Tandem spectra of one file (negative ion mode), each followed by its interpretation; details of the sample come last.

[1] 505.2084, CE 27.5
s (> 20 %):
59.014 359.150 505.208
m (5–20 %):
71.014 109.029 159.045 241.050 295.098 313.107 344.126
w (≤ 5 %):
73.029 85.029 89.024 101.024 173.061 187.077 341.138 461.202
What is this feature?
Tentatively Aviculin, COc1cc(C2c3cc(O)c(OC)cc3CC(CO)C2COC2OC(C)C(O)C(O)C2O)ccc1O or a related isomer (C26H34O10, [M-H]-).
Chance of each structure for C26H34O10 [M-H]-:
  18% Aviculin, COc1cc(C2c3cc(O)c(OC)cc3CC(CO)C2COC2OC(C)C(O)C(O)C2O)ccc1O
  6% COc1cc(C2c3cc(O)c(OC)cc3CC(COC3OC(C)C(O)C(O)C3O)C2CO)ccc1O (in silico)
  76% other
Fragment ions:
  505.208: precursor
  359.150: C20H23O6-
  344.126: C19H20O6-•
  295.098: C18H15O4-
  241.050: C14H9O4-
  187.077: C12H11O2-
  173.061: C11H9O2-
  159.045: C10H7O2-
  109.029: C6H5O2-
  101.024: C4H5O3-
  89.024: C3H5O3-
  85.029: C4H5O2-
  73.029: C3H5O2-
  71.014: C3H3O2-
  59.014: C2H3O2-

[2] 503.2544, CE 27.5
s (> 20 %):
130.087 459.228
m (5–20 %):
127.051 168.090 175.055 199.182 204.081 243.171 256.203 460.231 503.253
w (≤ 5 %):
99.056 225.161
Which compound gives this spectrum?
Ranked ion formulas (unconfirmed): C22H39N4O7S- 0.41. Small ions: 130.087 C6H12NO2-, 127.051 C5H7N2O2-.

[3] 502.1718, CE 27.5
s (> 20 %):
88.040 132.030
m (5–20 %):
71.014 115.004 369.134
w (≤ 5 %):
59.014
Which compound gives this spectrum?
Best ion formula, uncertain: C25H28NO10-.
Fragment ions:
  369.134: C21H21O6-
  132.030: C4H6NO4-
  115.004: C4H3O4-
  88.040: C3H6NO2-
  71.014: C3H3O2-
  59.014: C2H3O2-

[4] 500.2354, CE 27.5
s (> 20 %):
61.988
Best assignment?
Ranked ion formulas (unconfirmed): C20H38NO13- 0.81.

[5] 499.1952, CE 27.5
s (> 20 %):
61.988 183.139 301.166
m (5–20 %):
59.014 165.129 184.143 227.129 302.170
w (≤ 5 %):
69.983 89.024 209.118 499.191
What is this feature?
Best ion formula, uncertain: C21H36ClO11-.
Fragment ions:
  499.191: precursor
  301.166: C15H25O6-
  227.129: C12H19O4-
  209.118: C12H17O3-
  183.139: C11H19O2-
  165.129: C11H17O-
  59.014: C2H3O2-

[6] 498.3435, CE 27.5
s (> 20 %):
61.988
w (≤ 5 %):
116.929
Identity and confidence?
Best ion formula, uncertain: C27H48NO7-.

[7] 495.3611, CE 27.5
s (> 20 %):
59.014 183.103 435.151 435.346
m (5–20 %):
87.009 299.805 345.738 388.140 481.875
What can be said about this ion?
Small ions: 87.009 C3H3O3-, 59.014 C2H3O2-.

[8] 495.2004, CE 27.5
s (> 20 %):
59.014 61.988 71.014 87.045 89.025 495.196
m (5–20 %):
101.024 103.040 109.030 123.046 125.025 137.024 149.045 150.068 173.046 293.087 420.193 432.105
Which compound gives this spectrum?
Small ions: 173.046 C7H9O5-, 125.025 C6H5O3-, 123.046 C7H7O2-, 109.030 C6H5O2-, 103.040 C4H7O3-, 101.024 C4H5O3-, 89.025 C3H5O3-, 87.045 C4H7O2-, 71.014 C3H3O2-, 59.014 C2H3O2-.

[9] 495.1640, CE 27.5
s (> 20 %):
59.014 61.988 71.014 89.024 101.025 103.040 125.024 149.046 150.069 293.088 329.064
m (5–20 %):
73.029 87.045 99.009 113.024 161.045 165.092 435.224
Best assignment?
Small ions: 165.092 C10H13O2-, 149.046 C5H9O5-, 125.024 C6H5O3-, 113.024 C5H5O3-, 103.040 C4H7O3-, 101.025 C4H5O3-, 99.009 C4H3O3-, 89.024 C3H5O3-, 87.045 C4H7O2-, 73.029 C3H5O2-, 71.014 C3H3O2-, 59.014 C2H3O2-.

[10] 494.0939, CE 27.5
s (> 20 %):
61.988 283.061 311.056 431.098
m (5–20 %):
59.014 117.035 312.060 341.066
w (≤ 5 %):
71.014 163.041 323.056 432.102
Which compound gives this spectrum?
Best ion formula, uncertain: C21H20NO13-.
Fragment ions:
  341.066: C18H13O7-
  311.056: C17H11O6-
  283.061: C16H11O5-
  117.035: C8H5O-
  71.014: C3H3O2-
  59.014: C2H3O2-

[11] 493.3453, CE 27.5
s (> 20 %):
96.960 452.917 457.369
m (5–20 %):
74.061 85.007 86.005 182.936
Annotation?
Best ion formula, uncertain: C30H50ClO3-. Some main peaks are unassigned, so the spectrum may be mixed.

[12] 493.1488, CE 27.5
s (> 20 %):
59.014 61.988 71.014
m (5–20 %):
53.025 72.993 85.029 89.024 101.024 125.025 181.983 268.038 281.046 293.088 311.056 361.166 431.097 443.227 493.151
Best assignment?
Best ion formula, uncertain: C21H30ClO11-.
Fragment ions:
  493.151: precursor
  361.166: C20H25O6-
  293.088: C11H17O9-
  125.025: C6H5O3-
  101.024: C4H5O3-
  89.024: C3H5O3-
  85.029: C4H5O2-
  72.993: C2HO3-
  71.014: C3H3O2-
  59.014: C2H3O2-

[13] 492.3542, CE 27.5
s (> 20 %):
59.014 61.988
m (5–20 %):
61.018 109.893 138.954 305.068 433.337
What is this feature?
Ranked ion formulas (unconfirmed): C25H50NO8- 0.42. Small ions: 59.014 C2H3O2-.

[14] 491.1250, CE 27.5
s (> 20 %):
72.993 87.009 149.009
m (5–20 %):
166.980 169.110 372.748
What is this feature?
Small ions: 87.009 C3H3O3-, 72.993 C2HO3-.

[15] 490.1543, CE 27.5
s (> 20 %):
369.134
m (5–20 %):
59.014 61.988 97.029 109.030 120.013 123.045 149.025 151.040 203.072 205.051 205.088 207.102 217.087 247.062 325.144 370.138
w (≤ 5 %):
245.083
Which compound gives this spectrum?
Ranked ion formulas (unconfirmed): C24H28NO8S- 0.49. Small ions: 151.040 C8H7O3-, 123.045 C7H7O2-, 109.030 C6H5O2-, 97.029 C5H5O2-, 59.014 C2H3O2-.

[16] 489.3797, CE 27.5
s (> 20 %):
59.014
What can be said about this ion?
Best ion formula, uncertain: C27H53O7-.
Fragment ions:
  59.014: C2H3O2-

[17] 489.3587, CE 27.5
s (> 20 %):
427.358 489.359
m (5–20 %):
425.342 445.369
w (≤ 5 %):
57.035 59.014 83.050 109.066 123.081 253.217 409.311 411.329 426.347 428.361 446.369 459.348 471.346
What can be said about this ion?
Best ion formula, uncertain: C30H49O5-.
Fragment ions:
  489.359: precursor
  459.348: C29H47O4-
  445.369: C29H49O3-
  427.358: C29H47O2-
  409.311: C28H41O2-
  253.217: C16H29O2-
  123.081: C8H11O-
  109.066: C7H9O-
  59.014: C2H3O2-
  57.035: C3H5O-

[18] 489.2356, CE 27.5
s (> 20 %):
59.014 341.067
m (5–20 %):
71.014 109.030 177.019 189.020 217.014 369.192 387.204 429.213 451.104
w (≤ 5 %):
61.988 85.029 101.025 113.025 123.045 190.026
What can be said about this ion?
Ranked ion formulas (unconfirmed): C24H33N4O7- 0.16. Small ions: 109.030 C6H5O2-, 71.014 C3H3O2-, 59.014 C2H3O2-.

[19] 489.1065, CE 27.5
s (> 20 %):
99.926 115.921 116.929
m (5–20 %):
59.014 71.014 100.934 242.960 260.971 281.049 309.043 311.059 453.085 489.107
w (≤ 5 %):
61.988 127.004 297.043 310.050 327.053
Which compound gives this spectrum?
Mass differences fit 2 H2O to 453.085, C6H12O6 to 309.043. Small ions: 71.014 C3H3O2-, 59.014 C2H3O2-.

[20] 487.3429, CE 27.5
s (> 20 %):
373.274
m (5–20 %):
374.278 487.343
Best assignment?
Ion C30H47O5-, likely [M-H]- of C30H48O5; structure open.
Fragment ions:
  487.343: precursor
  373.274: C24H37O3-

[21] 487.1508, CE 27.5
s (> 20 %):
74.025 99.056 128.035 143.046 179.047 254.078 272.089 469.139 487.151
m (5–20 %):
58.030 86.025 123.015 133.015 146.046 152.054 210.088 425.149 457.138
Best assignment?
Ranked ion formulas (unconfirmed): C19H27N4O9S- 0.43. Small ions: 146.046 C5H8NO4-, 143.046 C5H7N2O3-, 128.035 C5H6NO3-, 99.056 C4H7N2O-, 86.025 C3H4NO2-, 74.025 C2H4NO2-, 58.030 C2H4NO-.

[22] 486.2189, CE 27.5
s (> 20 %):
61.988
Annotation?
Ranked ion formulas (unconfirmed): C19H36NO13- 0.88.

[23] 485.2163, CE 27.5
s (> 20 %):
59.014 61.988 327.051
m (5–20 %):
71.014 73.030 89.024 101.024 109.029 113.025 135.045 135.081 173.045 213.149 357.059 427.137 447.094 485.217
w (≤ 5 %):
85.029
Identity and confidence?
Small ions: 113.025 C5H5O3-, 101.024 C4H5O3-, 89.024 C3H5O3-, 73.030 C3H5O2-, 71.014 C3H3O2-, 59.014 C2H3O2-.

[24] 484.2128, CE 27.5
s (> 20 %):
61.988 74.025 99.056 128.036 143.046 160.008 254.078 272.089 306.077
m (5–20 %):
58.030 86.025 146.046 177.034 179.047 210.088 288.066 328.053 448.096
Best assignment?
Best ion formula, uncertain: C22H34N3O7S-. Class: Carboxylic acids and derivatives.
Fragment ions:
  306.077: C10H16N3O6S-
  288.066: C10H14N3O5S-
  272.089: C10H14N3O6-
  254.078: C10H12N3O5-
  210.088: C9H12N3O3-
  179.047: C8H7N2O3-
  160.008: C5H6NO3S-
  146.046: C5H8NO4-
  143.046: C5H7N2O3-
  128.036: C5H6NO3-
  99.056: C4H7N2O-
  86.025: C3H4NO2-
  74.025: C2H4NO2-
  58.030: C2H4NO-

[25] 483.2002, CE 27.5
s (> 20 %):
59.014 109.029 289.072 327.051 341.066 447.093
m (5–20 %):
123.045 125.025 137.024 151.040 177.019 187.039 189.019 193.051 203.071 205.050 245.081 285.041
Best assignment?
Small ions: 151.040 C8H7O3-, 125.025 C6H5O3-, 123.045 C7H7O2-, 109.029 C6H5O2-, 59.014 C2H3O2-.

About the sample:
Organism listed for the study: Tamarindus indica
Mass spectrometer: Q Exactive
Study: Reference metabolome of Tamarindus indica, several tissues, redundant spectra removed
